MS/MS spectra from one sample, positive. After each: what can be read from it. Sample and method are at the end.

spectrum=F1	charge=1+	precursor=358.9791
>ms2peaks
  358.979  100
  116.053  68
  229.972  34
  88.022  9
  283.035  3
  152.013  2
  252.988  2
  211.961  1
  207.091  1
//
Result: Likely aluminium adduct ion: AlC15H8O7S+. Confidence 0.62. Retention 1.5 min. CE 25.

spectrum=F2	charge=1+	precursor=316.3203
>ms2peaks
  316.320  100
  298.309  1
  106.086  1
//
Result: Composition C19H42NO2+; not identified further. This scan alone may not settle the call. Retention 1.6 min. CE 25.

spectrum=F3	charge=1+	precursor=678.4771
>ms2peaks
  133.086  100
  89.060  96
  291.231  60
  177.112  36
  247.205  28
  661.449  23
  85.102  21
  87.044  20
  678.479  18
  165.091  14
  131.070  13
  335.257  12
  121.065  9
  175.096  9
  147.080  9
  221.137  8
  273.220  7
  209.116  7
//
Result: [M+NH4]+ of C35H64O11; a weak lead is CCCCCCCCCc1ccc(OCCOCCOCCOCCOCCOCCOCCOCCOCCOCCO)cc1 or something close to it. Likely class: Phenol ethers. Confidence 0.52. Retention 1.5 min. CE 25.
Ranked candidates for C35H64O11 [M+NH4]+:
CCCCCCCCCc1ccc(OCCOCCOCCOCCOCCOCCOCCOCCOCCOCCO)cc1 0.18
CCCCCCC(C)(C)c1ccc(OCCOCCOCCOCCOCCOCCOCCOCCOCCOCCO)cc1 0.14
CC(C)CC(C)CC(C)c1ccc(OCCOCCOCCOCCOCCOCCOCCOCCOCCOCCO)cc1 0.06
not listed 0.62
Assigned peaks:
678.479: C35H68NO11+ (precursor)
247.205: C17H27O+
177.112: C8H17O4+
175.096: C8H15O4+
165.091: C10H13O2+
147.080: C10H11O+
133.086: C6H13O3+
131.070: C6H11O3+
121.065: C8H9O+
89.060: C4H9O2+
87.044: C4H7O2+
85.102: C6H13+

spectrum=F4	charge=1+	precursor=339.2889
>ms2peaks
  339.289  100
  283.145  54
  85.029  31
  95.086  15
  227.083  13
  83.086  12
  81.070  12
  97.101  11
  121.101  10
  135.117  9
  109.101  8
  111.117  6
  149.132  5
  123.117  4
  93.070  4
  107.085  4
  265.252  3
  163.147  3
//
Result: Composition C21H39O3+; not identified further. Confidence 0.97. Retention 1.5 min. CE 25.
Assigned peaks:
339.289: C21H39O3+ (precursor)
149.132: C11H17+
135.117: C10H15+
123.117: C9H15+
121.101: C9H13+
111.117: C8H15+
109.101: C8H13+
107.085: C8H11+
97.101: C7H13+
95.086: C7H11+
93.070: C7H9+
85.029: C4H5O2+
83.086: C6H11+
81.070: C6H9+

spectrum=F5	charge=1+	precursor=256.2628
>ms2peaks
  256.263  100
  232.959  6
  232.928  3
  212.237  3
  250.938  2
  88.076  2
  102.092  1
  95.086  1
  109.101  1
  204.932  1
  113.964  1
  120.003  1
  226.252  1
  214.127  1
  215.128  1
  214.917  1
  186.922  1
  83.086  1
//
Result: Composition C16H34NO+; not identified further. May be an in-source fragment. Retention 1.5 min. CE 25.

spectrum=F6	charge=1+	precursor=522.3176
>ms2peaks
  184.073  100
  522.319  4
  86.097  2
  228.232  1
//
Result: Tentative composition C25H49NO8P+. Likely class: Glycerophospholipids. Confidence 0.80. Retention 1.5 min. CE 25.
Assigned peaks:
522.319: C25H49NO8P+ (precursor)
184.073: C5H15NO4P+

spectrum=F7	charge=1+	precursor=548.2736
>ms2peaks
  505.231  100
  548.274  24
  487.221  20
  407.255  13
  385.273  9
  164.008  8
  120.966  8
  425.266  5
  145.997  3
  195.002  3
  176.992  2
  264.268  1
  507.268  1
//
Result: A weak lead: LPE 22:6, C27H44NO7P, [M+Na]+. Confidence 0.66. Retention 1.5 min. CE 25.
Assigned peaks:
548.274: C27H44NNaO7P+ (precursor)
505.231: C25H39NaO7P+ loss of C2H5N
487.221: C25H37NaO6P+ loss of C2H7NO
164.008: C2H8NNaO4P+

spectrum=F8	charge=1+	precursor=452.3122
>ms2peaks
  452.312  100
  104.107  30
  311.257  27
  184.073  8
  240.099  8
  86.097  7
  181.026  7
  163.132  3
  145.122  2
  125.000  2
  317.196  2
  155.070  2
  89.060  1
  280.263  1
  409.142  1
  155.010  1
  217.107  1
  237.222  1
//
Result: A weak lead: LPC O-14:1, C22H46NO6P, [M+H]+. Confidence 0.57. Retention 1.5 min. CE 25.
Assigned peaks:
452.312: C22H47NO6P+ (precursor)
280.263: C18H34NO+
240.099: C8H19NO5P+
184.073: C5H15NO4P+
181.026: C5H10O5P+
163.132: C8H19O3+
155.070: C8H11O3+
145.122: C8H17O2+
125.000: C2H6O4P+
104.107: C5H14NO+
86.097: C5H12N+

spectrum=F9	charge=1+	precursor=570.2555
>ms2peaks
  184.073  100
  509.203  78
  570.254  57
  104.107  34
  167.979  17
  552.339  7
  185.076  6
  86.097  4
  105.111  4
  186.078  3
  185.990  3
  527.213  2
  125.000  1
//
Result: Small ions: 104.107 C5H14NO+. Possible markers: 104.107 (choline). Retention 1.5 min. CE 25.

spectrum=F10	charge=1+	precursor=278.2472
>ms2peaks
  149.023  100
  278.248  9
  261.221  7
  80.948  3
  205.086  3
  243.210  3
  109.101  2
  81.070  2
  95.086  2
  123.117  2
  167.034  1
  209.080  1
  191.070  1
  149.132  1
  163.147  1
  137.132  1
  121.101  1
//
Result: Composition C18H32NO+; not identified further. This scan alone may not settle the call. Much of the strong signal is not assigned to this ion. Retention 1.5 min. CE 25.

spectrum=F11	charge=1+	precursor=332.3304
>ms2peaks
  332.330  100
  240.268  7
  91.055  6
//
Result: Benzyl-dimethyl-tetradecylammonium, CCCCCCCCCCCCCC[N+](C)(C)Cc1ccccc1 or a close isomer (C23H42N, [M]+). Likely class: Benzene and substituted derivatives. Confidence 0.97. Retention 1.5 min. CE 25.
Ranked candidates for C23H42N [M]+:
Benzyl-dimethyl-tetradecylammonium, CCCCCCCCCCCCCC[N+](C)(C)Cc1ccccc1 0.97
not listed 0.03
Assigned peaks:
332.330: C23H42N+ (precursor)
240.268: C16H34N+ loss of C7H8
91.055: C7H7+

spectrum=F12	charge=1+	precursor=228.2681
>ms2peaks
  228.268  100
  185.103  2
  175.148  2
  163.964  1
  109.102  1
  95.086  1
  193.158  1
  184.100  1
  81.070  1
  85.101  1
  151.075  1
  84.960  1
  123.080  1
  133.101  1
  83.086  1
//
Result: Tentative composition C15H34N+. Retention 1.5 min. CE 25.

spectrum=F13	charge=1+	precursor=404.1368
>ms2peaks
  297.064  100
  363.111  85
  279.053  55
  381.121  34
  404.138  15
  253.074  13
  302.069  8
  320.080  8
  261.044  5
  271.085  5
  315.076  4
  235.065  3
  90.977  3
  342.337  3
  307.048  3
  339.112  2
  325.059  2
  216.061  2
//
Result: Ranked ion formulas (unconfirmed): C17H26NO8S+ (70% of fragment height). Retention 1.5 min. CE 25.

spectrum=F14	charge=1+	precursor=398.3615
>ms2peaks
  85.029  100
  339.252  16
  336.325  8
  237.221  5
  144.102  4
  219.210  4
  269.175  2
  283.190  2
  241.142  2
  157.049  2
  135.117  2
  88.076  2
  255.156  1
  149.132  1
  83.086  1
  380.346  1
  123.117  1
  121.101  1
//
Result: Tentative composition C24H48NO3+. Confidence 0.84. The spectrum may be mixed. Retention 1.5 min. CE 25.
Assigned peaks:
237.221: C16H29O+
144.102: C7H14NO2+
85.029: C4H5O2+

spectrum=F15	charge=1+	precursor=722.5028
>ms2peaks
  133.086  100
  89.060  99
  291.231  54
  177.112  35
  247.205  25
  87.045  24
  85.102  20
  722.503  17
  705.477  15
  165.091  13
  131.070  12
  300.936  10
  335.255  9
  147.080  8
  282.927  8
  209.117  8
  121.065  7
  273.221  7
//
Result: [M+NH4]+ of C37H68O12; a weak lead is CCCCCCCCCc1ccc(OCCOCCOCCOCCOCCOCCOCCOCCOCCOCCOCCO)cc1 or something close to it. Likely class: Phenol ethers. Confidence 0.52. Retention 1.5 min. CE 25.
Ranked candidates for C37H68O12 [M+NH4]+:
CCCCCCCCCc1ccc(OCCOCCOCCOCCOCCOCCOCCOCCOCCOCCOCCO)cc1 0.37
CCCCCCC(C)(C)c1ccc(OCCOCCOCCOCCOCCOCCOCCOCCOCCOCCOCCO)cc1 0.11
CCC(C)CCC(CC)c1ccc(OCCOCCOCCOCCOCCOCCOCCOCCOCCOCCOCCO)cc1 0.06
not listed 0.46
Assigned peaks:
722.503: C37H72NO12+ (precursor)
705.477: C37H69O12+ loss of NH3
291.231: C19H31O2+
247.205: C17H27O+
209.117: C12H17O3+
177.112: C8H17O4+
165.091: C10H13O2+
147.080: C10H11O+
133.086: C6H13O3+
131.070: C6H11O3+
121.065: C8H9O+
89.060: C4H9O2+
87.045: C4H7O2+
85.102: C6H13+

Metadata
Organism or sample type: Homo sapiens
MS platform: ABI Sciex 6600 TripleTOF
This injection: material: Cultured cells; genotype: circLARP2 knockout; strain: PLC/PRF/5 (PLC) hepatocellular carcinoma cell line; chromatography: HILIC; ACQUITY UPLC BEH Amide (100 x 2.1mm,1.7um)
Project: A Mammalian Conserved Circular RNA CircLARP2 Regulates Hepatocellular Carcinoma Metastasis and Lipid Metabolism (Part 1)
